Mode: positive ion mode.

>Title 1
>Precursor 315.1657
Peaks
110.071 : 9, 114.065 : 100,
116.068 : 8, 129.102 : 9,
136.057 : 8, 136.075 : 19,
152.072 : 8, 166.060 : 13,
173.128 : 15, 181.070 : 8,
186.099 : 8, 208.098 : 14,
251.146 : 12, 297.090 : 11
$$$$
Ranked ion formulas (unconfirmed): C13H23N4O5+ (66% of fragment height). Fragments with one fitting formula: 129.102 C6H13N2O+, 114.065 C4H8N3O+. tR 155 s.

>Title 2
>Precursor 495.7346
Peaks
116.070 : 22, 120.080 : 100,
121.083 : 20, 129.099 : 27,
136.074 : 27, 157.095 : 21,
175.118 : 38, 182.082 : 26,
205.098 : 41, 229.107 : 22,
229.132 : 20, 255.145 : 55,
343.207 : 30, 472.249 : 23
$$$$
Fragments with one fitting formula: 120.080 C8H10N+, 116.070 C5H10NO2+. Commonly read as 120.080 (phenylalanine immonium), though other structures fit. tR 160 s.

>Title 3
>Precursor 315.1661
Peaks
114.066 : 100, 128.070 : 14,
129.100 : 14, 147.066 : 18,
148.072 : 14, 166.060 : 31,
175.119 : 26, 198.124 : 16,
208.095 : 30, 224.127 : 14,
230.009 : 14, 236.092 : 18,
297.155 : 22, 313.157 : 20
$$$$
Losses from the precursor: H2O to 297.155. tR 160 s.

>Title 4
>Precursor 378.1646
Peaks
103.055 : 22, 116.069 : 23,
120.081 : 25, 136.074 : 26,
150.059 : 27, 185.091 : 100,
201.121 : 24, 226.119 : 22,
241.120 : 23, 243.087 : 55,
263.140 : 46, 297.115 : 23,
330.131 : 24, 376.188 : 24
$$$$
Fragments with one fitting formula: 120.081 C8H10N+, 116.069 C5H10NO2+, 103.055 C8H7+. Commonly read as 120.081 (phenylalanine immonium), though other structures fit. tR 178 s.

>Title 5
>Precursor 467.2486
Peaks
129.101 : 5 = C6H13N2O+, 191.117 : 7 = C11H15N2O+,
296.163 : 5 = C19H22NO2+ loss of C3H13N3O5, 318.217 : 12 = C18H28N3O2+ loss of C4H7NO5,
320.197 : 5, 362.205 : 25 = C19H28N3O4+ loss of C3H7NO3,
363.207 : 6, 379.237 : 5,
379.264 : 7, 380.219 : 10,
421.241 : 6 = C21H33N4O5+ loss of CH2O2, 423.259 : 11 = C21H35N4O5+ loss of CO2,
425.236 : 14 = C20H33N4O6+ loss of C2H2O, 467.248 : 100 = C22H35N4O7+ precursor
$$$$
Best ion formula, uncertain: C22H35N4O7+. Confidence 0.58. tR 152 s.
Candidates for C22H34N4O7 [M+H]+, with the chance of each: CC(=O)NC(CCCCN=c1ccn(CCCCC(NC(C)=O)C(=O)O)c(C)c1O)C(=O)O 0.22; something else 0.78

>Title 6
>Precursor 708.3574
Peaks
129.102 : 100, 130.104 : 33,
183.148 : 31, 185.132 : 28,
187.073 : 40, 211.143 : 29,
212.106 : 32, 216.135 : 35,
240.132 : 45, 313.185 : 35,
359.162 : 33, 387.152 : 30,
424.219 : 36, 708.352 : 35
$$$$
Unassigned. tR 179 s.

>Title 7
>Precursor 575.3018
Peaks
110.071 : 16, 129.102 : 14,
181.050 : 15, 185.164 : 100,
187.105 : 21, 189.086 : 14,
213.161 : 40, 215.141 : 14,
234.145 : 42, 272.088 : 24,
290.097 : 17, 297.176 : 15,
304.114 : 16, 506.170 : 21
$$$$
Fragments with one fitting formula: 129.102 C6H13N2O+, 110.071 C5H8N3+. Commonly read as 110.071 (histidine immonium), though other structures fit. tR 165 s.

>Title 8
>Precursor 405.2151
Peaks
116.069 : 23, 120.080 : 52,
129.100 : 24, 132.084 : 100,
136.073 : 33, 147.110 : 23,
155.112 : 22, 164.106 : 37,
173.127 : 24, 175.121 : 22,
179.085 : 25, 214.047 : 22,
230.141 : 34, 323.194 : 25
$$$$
Fragments with one fitting formula: 120.080 C8H10N+. Commonly read as 120.080 (phenylalanine immonium), though other structures fit. tR 159 s.

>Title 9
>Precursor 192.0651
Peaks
91.054 : 5 = C7H7+ benzyl/tropylium, 101.035 : 4,
110.070 : 4, 118.064 : 5 = C8H8N+ loss of C2H2O3,
119.067 : 4, 128.049 : 72 = C9H6N+ loss of CH2O2 + H2O,
129.050 : 5, 132.043 : 10 = C8H6NO+ from *C1C(O)=Nc2ccccc21,
142.073 : 3, 145.078 : 3,
146.060 : 100 = C9H8NO+ loss of CH2O2, 147.064 : 10,
152.047 : 3, 163.105 : 3
$$$$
[M+H]+ of C10H9NO3, probably (2-oxo-2,3-dihydro-1H-indol-3-yl)acetic acid, O=C(O)CC1C(O)=Nc2ccccc21. Confidence 0.86. tR 157 s.
Candidates for C10H9NO3 [M+H]+, with the chance of each: (2-oxo-2,3-dihydro-1H-indol-3-yl)acetic acid, O=C(O)CC1C(O)=Nc2ccccc21 0.86; something else 0.14

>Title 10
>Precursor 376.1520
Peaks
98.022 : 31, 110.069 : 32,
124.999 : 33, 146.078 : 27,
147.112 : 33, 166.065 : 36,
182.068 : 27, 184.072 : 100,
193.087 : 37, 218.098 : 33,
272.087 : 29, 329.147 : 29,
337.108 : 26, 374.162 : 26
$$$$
Fragments with one fitting formula: 147.112 C6H15N2O2+. tR 139 s.

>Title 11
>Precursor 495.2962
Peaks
112.112 : 9 = C7H14N+, 155.117 : 14 = C8H15N2O+,
225.091 : 8 = C15H13O2+, 229.203 : 4,
253.086 : 6 = C16H13O3+, 350.176 : 6,
421.209 : 11 = C25H29N2O4+ loss of C3H10N2, 422.217 : 6 = C25H30N2O4+•,
452.249 : 12, 466.269 : 28 = C27H36N3O4+ loss of CH3N,
467.272 : 9, 478.270 : 13 = C28H36N3O4+ loss of NH3,
479.271 : 6, 495.296 : 100 = C28H39N4O4+ precursor
$$$$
Likely formula C28H38N4O4 ([M+H]+, ion C28H39N4O4+). Confidence 0.76. tR 176 s.
Candidates for C28H38N4O4 [M+H]+, with the chance of each: O=C1CC2NCCCNCCCCN(CCCN1)C(=O)CCc1ccc(O)c(c1)Oc1ccc2cc1 (in silico) 0.17; something else 0.83

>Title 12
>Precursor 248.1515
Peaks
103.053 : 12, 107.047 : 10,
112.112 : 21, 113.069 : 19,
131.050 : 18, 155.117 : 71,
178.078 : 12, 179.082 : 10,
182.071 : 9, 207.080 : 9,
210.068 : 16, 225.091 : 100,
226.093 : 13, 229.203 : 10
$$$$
Fragments with one fitting formula: 112.112 C7H14N+. tR 178 s.

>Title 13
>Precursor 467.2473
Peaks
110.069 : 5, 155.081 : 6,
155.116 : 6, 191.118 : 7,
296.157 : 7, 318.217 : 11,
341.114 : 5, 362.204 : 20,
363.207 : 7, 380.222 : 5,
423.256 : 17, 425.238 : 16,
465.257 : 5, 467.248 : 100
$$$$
Losses from the precursor: CO2 to 423.256. tR 150 s.

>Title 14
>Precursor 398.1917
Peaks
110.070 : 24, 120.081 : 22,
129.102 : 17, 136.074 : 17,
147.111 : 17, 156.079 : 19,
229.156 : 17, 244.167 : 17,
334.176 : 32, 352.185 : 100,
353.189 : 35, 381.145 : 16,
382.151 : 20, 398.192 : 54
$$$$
Losses from the precursor: CH2O2 to 352.185, CH2O2 + H2O to 334.176. Fragments with one fitting formula: 147.111 C6H15N2O2+. tR 160 s.

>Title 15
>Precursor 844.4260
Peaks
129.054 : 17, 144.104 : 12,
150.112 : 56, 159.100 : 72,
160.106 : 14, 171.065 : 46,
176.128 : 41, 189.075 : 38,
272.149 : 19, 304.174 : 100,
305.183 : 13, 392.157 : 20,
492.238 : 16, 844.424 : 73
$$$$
Fragments with one fitting formula: 150.112 C6H16NO3+, 129.054 C6H9O3+. tR 152 s.

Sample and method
Organism or sample type: Mus musculus
Acquired on: maXis
Preparation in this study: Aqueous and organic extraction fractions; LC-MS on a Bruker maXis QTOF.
Extract: aqueous
Title: Mouse dataset
